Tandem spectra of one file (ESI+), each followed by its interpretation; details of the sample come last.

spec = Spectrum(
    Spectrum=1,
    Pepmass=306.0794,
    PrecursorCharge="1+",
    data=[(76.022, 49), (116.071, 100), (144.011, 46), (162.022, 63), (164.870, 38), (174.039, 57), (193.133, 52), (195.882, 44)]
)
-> Ion formula probably C10H13N5NaO5+. This ion alone may not settle the call. Much of the strong signal is not assigned to this ion. tR 5.9 min. Energy setting: 35.

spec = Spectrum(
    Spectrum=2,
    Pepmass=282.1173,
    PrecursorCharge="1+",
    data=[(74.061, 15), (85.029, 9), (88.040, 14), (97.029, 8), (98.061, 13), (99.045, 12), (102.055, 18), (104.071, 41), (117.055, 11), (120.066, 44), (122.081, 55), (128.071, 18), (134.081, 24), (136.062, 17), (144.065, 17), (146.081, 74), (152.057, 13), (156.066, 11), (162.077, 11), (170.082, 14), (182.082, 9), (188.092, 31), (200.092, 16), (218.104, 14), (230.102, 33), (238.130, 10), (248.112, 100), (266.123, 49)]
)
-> The ion is C10H20NO8+. tR 6.7 min. Energy setting: 35.
Assigned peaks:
  74.061 C3H8NO+
  85.029 C4H5O2+
  88.040 C3H6NO2+
  97.029 C5H5O2+
  98.061 C5H8NO+
  99.045 C5H7O2+
  102.055 C4H8NO2+
  104.071 C4H10NO2+
  117.055 C5H9O3+
  120.066 C4H10NO3+
  122.081 C4H12NO3+
  128.071 C6H10NO2+
  134.081 C5H12NO3+
  144.065 C6H10NO3+
  146.081 C6H12NO3+
  156.066 C7H10NO3+
  170.082 C8H12NO3+
  182.082 C9H12NO3+
  188.092 C8H14NO4+ (loss of C2H6O4)
  200.092 C9H14NO4+ (loss of CH6O4)

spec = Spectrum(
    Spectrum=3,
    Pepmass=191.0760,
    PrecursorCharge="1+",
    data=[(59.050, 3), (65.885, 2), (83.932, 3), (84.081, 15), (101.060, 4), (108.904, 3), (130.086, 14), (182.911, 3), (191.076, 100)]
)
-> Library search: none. No formula scored well. Low-mass fragments fit 59.050 C3H7O+. tR 12.8 min. Energy setting: 35.

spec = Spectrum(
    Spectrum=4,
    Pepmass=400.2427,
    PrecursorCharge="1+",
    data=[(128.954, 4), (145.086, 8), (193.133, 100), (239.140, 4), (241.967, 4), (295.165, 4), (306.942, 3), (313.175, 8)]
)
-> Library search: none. Candidate ion formulas, none certain: C19H34N3O6+ (78% of fragment height). If right, neutral C19H33N3O6, [M+H]+. Under C19H34N3O6+: fragments: 313.175 C15H25N2O5+, 295.165 C15H23N2O4+, 239.140 C12H19N2O3+, 193.133 C11H17N2O+, 145.086 C7H13O3+. tR 17.5 min. Energy setting: 35.

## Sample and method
Organism: Mus musculus
Instrument: Thermo Q Exactive Orbitrap
Material: fetal heart
Health: diabetic pregnancy (hyperglycemic)
Genotype: Akita diabetic dam
Treatment: 13C-glucose infusion of dam for 3 hours
Time: embryonic day 12
Study: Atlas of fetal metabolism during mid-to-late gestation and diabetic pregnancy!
